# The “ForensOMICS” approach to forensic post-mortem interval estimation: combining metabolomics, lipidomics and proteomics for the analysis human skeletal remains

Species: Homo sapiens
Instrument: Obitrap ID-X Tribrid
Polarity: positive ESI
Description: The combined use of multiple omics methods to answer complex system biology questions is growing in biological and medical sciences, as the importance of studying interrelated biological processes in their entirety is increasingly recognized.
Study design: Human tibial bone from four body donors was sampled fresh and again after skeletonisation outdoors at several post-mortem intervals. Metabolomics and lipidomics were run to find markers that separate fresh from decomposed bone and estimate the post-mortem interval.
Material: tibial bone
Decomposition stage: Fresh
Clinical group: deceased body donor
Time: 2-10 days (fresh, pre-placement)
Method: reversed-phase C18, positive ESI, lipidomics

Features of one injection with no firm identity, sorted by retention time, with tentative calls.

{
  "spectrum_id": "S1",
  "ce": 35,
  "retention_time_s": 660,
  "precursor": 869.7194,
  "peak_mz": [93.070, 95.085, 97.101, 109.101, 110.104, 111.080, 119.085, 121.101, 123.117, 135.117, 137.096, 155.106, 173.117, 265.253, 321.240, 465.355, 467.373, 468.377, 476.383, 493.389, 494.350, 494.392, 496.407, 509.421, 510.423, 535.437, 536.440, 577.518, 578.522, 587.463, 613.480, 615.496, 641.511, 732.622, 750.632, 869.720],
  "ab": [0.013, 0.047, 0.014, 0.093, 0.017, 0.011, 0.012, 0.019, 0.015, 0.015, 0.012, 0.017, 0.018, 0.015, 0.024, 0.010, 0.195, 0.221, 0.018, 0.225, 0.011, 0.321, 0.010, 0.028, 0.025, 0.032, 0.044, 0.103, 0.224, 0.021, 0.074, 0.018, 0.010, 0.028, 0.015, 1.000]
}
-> Best ion formula, uncertain: C53H98NaO7+. The spectrum may be mixed.
Peak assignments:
- 93.070 C7H9+
- 95.085 C7H11+
- 97.101 C7H13+
- 109.101 C8H13+
- 121.101 C9H13+
- 123.117 C9H15+
- 135.117 C10H15+
- 155.106 C9H15O2+
- 173.117 C9H17O3+
- 265.253 C18H33O+
- 321.240 C18H34NaO3+
- 467.373 C28H51O5+
- 493.389 C30H53O5+
- 509.421 C31H57O5+
- 535.437 C33H59O5+
- 587.463 C35H64NaO5+
- 613.480 C37H66NaO5+
- 869.720 precursor

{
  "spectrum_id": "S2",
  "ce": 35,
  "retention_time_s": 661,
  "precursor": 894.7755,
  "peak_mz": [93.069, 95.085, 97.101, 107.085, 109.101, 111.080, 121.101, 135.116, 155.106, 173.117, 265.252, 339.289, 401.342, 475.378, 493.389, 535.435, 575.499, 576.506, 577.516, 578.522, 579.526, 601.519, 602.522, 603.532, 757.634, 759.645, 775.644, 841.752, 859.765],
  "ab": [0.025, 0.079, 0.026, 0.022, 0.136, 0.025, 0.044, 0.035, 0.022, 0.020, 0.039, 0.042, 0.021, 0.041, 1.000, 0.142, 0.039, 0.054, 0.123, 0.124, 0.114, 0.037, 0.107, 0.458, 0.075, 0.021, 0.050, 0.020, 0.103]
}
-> By mass alone: 109.101 C8H13+, 95.085 C7H11+. No confident formula. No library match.

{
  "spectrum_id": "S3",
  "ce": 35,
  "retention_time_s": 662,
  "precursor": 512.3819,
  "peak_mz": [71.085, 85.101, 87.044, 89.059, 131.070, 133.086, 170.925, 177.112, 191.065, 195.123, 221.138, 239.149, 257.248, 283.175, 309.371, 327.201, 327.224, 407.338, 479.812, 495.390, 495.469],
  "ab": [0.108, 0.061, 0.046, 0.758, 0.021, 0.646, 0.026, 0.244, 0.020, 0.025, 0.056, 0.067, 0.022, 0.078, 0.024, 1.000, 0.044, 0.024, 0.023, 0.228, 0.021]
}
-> By mass alone: 89.059 C4H9O2+, 85.101 C6H13+, 71.085 C5H11+. Often a marker: 89.059 (polyethylene glycol unit); isomers are possible. No confident formula. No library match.

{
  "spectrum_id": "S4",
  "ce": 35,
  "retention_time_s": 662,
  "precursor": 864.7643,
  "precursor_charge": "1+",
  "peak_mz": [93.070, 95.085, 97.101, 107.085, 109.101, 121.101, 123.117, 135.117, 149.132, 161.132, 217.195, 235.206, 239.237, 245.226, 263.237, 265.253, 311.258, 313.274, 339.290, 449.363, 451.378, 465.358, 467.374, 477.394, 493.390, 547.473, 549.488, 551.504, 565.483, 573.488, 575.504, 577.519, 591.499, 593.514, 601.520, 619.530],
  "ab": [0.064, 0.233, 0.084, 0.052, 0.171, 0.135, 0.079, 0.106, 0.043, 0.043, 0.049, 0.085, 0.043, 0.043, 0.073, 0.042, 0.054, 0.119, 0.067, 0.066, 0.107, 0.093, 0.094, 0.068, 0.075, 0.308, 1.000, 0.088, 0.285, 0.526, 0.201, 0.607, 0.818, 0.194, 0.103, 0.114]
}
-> Best ion formula, uncertain: C53H102NO7+.
Peak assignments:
- 93.070 C7H9+
- 95.085 C7H11+
- 97.101 C7H13+
- 107.085 C8H11+
- 109.101 C8H13+
- 121.101 C9H13+
- 123.117 C9H15+
- 135.117 C10H15+
- 149.132 C11H17+
- 161.132 C12H17+
- 217.195 C16H25+
- 235.206 C16H27O+
- 239.237 C16H31O+
- 245.226 C18H29+
- 263.237 C18H31O+
- 265.253 C18H33O+
- 311.258 C19H35O3+
- 313.274 C19H37O3+
- 339.290 C21H39O3+
- 449.363 C28H49O4+
- 451.378 C28H51O4+
- 465.358 C28H49O5+
- 467.374 C28H51O5+
- 477.394 C30H53O4+
- 493.390 C30H53O5+
- 547.473 C35H63O4+
- 549.488 C35H65O4+
- 551.504 C35H67O4+
- 565.483 C35H65O5+
- 575.504 C37H67O4+
- 577.519 C37H69O4+
- 591.499 C37H67O5+
- 593.514 C37H69O5+
- 619.530 C39H71O5+

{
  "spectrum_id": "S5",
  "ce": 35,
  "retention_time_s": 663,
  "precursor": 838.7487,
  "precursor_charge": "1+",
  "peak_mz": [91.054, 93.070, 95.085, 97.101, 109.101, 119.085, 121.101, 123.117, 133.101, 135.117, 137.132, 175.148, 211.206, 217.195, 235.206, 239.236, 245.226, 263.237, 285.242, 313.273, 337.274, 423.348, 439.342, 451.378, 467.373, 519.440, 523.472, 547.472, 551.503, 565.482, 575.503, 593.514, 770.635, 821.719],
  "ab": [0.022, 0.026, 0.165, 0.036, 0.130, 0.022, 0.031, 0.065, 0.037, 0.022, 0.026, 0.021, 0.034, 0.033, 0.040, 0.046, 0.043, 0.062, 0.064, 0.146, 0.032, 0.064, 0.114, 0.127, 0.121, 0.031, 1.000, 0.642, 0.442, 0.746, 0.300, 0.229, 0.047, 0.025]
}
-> Best ion formula, uncertain: C51H100NO7+.
Peak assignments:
- 95.085 C7H11+
- 109.101 C8H13+
- 123.117 C9H15+
- 239.236 C16H31O+
- 245.226 C18H29+
- 263.237 C18H31O+
- 285.242 C17H33O3+
- 313.273 C19H37O3+
- 423.348 C26H47O4+
- 439.342 C26H47O5+
- 451.378 C28H51O4+
- 467.373 C28H51O5+
- 523.472 C33H63O4+
- 551.503 C35H67O4+
- 565.482 C35H65O5+
- 593.514 C37H69O5+

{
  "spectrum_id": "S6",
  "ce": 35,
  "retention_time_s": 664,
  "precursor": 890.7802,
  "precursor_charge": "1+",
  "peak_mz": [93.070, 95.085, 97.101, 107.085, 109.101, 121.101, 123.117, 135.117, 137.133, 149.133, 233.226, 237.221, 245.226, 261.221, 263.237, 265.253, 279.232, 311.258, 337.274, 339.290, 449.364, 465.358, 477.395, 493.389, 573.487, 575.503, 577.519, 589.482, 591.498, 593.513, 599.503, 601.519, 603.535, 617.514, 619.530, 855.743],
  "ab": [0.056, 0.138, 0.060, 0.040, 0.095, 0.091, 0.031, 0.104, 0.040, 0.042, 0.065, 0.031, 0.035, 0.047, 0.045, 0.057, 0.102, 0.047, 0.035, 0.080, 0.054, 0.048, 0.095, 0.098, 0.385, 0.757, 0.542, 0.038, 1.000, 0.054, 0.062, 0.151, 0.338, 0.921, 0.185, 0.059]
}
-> Best ion formula, uncertain: C55H104NO7+.
Peak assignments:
- 93.070 C7H9+
- 95.085 C7H11+
- 97.101 C7H13+
- 109.101 C8H13+
- 121.101 C9H13+
- 135.117 C10H15+
- 137.133 C10H17+
- 149.133 C11H17+
- 233.226 C17H29+
- 261.221 C18H29O+
- 263.237 C18H31O+
- 265.253 C18H33O+
- 279.232 C18H31O2+
- 311.258 C19H35O3+
- 339.290 C21H39O3+
- 465.358 C28H49O5+
- 477.395 C30H53O4+
- 493.389 C30H53O5+
- 573.487 C37H65O4+
- 575.503 C37H67O4+
- 577.519 C37H69O4+
- 591.498 C37H67O5+
- 593.513 C37H69O5+
- 601.519 C39H69O4+
- 603.535 C39H71O4+
- 617.514 C39H69O5+
- 619.530 C39H71O5+
- 855.743 C55H99O6+ loss of H2O + NH3

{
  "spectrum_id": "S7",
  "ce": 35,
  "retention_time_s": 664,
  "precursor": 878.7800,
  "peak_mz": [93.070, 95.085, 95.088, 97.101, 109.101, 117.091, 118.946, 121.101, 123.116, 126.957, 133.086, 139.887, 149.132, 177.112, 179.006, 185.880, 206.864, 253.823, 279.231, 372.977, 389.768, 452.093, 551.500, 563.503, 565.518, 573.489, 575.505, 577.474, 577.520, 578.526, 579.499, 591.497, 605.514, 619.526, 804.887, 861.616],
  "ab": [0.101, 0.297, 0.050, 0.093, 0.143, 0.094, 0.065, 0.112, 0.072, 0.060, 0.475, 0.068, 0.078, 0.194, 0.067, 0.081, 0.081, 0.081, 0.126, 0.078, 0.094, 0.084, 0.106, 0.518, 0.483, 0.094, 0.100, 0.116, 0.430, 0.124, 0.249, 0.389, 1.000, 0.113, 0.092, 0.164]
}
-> Likely formula C54H100O7 ([M+NH4]+, ion C54H104NO7+). Likely class: Glycerolipids.
Peak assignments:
- 93.070 C7H9+
- 95.085 C7H11+
- 97.101 C7H13+
- 109.101 C8H13+
- 117.091 C6H13O2+
- 121.101 C9H13+
- 123.116 C9H15+
- 149.132 C11H17+
- 279.231 C18H31O2+
- 551.500 C35H67O4+
- 563.503 C36H67O4+
- 565.518 C36H69O4+
- 575.505 C37H67O4+
- 577.520 C37H69O4+
- 579.499 C36H67O5+
- 591.497 C37H67O5+
- 605.514 C38H69O5+
- 619.526 C39H71O5+

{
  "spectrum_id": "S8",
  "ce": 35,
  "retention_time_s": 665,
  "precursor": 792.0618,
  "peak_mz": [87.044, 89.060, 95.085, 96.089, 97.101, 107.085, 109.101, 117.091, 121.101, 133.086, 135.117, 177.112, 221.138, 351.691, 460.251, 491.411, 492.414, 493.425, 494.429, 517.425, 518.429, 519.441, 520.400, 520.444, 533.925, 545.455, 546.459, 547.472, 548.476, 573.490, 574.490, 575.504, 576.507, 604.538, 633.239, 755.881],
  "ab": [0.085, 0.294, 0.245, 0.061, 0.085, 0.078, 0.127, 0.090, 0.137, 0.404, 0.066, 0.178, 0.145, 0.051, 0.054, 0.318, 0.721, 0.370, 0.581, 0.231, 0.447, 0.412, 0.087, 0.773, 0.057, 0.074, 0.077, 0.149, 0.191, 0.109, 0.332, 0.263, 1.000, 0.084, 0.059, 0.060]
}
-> By mass alone: 135.117 C10H15+, 121.101 C9H13+, 117.091 C6H13O2+, 109.101 C8H13+, 107.085 C8H11+, 97.101 C7H13+, 95.085 C7H11+, 89.060 C4H9O2+, 87.044 C4H7O2+. Often a marker: 89.060 (polyethylene glycol unit); isomers are possible. No confident formula. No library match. The spectrum may be mixed.

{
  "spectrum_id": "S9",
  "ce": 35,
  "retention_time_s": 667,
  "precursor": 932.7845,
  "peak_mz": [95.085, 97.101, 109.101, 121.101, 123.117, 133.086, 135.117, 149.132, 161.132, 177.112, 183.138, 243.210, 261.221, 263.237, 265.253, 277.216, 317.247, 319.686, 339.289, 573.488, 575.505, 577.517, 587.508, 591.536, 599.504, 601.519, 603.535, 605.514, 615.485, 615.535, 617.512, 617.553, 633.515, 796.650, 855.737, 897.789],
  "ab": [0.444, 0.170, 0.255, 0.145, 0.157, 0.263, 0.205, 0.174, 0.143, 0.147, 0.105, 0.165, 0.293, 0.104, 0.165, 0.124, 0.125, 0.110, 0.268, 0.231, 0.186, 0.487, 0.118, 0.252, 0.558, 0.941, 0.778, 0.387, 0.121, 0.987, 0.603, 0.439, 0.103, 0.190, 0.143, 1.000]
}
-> Best ion formula, uncertain: C55H107NNaO8+. This ion alone may not settle the call.
Peak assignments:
- 95.085 C7H11+
- 97.101 C7H13+
- 109.101 C8H13+
- 121.101 C9H13+
- 123.117 C9H15+
- 135.117 C10H15+
- 149.132 C11H17+
- 161.132 C12H17+
- 183.138 C11H19O2+
- 243.210 C18H27+
- 261.221 C18H29O+
- 263.237 C18H31O+
- 265.253 C18H33O+
- 277.216 C18H29O2+
- 317.247 C21H33O2+
- 339.289 C21H39O3+
- 575.505 C37H67O4+
- 591.536 C38H71O4+
- 603.535 C39H71O4+
- 605.514 C38H69O5+
- 617.512 C37H70NaO5+
- 855.737 C53H100NaO6+ loss of C2H7NO2

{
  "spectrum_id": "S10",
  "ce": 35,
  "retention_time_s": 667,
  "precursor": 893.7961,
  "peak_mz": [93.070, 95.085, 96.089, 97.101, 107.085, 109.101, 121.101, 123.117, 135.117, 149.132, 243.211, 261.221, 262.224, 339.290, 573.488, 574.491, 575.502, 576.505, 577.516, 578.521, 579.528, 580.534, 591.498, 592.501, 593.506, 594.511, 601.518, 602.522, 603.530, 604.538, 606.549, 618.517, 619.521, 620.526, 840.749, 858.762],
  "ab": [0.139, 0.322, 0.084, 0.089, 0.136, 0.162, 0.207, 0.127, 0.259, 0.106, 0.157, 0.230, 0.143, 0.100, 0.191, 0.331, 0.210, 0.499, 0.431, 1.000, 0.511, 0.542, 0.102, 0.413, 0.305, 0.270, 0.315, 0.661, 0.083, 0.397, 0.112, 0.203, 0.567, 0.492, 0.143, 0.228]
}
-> Best ion formula, uncertain: C55H106NO7+. The selected precursor is its M+1 isotope peak.

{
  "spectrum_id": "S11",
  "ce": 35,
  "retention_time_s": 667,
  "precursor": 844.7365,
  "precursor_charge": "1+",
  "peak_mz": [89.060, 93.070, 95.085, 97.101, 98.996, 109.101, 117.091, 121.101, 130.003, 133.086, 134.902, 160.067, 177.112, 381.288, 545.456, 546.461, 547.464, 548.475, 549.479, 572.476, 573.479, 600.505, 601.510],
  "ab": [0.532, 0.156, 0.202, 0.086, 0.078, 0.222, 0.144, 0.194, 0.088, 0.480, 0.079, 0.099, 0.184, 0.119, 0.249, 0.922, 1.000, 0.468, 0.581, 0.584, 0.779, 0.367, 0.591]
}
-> The ion is C53H98NO6+. Likely class: Glycerolipids.
Peak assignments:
- 93.070 C7H9+
- 95.085 C7H11+
- 97.101 C7H13+
- 109.101 C8H13+
- 117.091 C6H13O2+
- 121.101 C9H13+
- 381.288 C22H39NO4+•
- 545.456 C35H61O4+
- 546.461 C35H62O4+•
- 572.476 C37H64O4+•

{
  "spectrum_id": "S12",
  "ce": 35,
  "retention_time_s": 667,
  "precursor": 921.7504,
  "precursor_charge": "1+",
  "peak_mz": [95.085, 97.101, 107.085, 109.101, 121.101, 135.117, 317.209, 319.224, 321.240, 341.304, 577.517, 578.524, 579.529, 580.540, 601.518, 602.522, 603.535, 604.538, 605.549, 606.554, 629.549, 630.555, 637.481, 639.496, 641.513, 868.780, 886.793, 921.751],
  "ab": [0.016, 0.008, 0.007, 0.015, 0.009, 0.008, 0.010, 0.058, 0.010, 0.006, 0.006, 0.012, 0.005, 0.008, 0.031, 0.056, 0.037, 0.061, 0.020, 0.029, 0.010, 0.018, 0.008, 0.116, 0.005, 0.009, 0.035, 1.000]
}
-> Best ion formula, uncertain: C57H102NaO7+.
Peak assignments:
- 95.085 C7H11+
- 97.101 C7H13+
- 107.085 C8H11+
- 109.101 C8H13+
- 121.101 C9H13+
- 135.117 C10H15+
- 317.209 C18H30NaO3+
- 319.224 C18H32NaO3+
- 321.240 C18H34NaO3+
- 341.304 C21H41O3+
- 603.535 C39H71O4+
- 637.481 C39H66NaO5+
- 921.751 precursor

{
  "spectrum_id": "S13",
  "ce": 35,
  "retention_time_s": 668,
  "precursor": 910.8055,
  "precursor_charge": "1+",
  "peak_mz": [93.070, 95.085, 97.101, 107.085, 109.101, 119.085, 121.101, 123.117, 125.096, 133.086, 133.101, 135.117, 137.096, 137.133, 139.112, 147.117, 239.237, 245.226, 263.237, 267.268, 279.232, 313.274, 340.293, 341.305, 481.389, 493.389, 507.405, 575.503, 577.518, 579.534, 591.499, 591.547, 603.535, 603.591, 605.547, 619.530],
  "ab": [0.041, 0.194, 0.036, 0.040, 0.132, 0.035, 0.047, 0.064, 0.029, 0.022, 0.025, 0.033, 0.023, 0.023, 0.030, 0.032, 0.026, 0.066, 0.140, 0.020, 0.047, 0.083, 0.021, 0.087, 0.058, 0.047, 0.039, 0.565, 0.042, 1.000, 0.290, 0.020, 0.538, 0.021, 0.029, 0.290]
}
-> Best ion formula, uncertain: C55H108NO8+.

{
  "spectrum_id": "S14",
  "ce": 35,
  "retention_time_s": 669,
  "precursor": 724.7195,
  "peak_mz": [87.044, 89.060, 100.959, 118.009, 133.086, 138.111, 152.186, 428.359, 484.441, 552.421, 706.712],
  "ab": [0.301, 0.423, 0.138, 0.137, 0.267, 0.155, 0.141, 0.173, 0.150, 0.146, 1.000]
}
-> Best ion formula, uncertain: C46H94NO4+. This scan alone may not settle the call. The spectrum may be mixed.

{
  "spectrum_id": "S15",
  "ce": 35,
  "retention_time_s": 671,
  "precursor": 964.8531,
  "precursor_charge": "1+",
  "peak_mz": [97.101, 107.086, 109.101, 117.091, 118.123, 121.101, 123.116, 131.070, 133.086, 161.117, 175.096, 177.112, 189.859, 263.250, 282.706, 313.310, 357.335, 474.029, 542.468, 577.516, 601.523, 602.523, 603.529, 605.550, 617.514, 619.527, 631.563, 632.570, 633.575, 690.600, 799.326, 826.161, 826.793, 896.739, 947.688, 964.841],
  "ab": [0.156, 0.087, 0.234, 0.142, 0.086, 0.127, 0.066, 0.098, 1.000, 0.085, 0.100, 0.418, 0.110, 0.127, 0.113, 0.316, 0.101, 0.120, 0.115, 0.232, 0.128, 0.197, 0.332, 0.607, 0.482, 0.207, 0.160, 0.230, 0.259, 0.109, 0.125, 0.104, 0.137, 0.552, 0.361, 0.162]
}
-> By mass alone: 161.117 C8H17O3+, 131.070 C6H11O3+, 123.116 C9H15+, 121.101 C9H13+, 118.123 C6H16NO+, 117.091 C6H13O2+, 109.101 C8H13+, 107.086 C8H11+, 97.101 C7H13+. No confident formula. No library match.

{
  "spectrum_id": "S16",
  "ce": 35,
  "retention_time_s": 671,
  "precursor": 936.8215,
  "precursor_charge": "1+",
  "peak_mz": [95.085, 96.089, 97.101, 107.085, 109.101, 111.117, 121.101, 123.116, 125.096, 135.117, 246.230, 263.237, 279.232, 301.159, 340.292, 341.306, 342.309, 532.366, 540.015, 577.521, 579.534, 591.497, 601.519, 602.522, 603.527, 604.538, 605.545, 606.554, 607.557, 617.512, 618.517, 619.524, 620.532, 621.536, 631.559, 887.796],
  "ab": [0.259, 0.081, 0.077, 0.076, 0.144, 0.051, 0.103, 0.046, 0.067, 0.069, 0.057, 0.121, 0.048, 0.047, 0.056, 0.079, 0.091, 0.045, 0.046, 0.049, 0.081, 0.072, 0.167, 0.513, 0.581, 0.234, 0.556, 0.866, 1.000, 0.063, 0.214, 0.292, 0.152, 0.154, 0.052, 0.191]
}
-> Best ion formula, uncertain: C57H110NO8+.
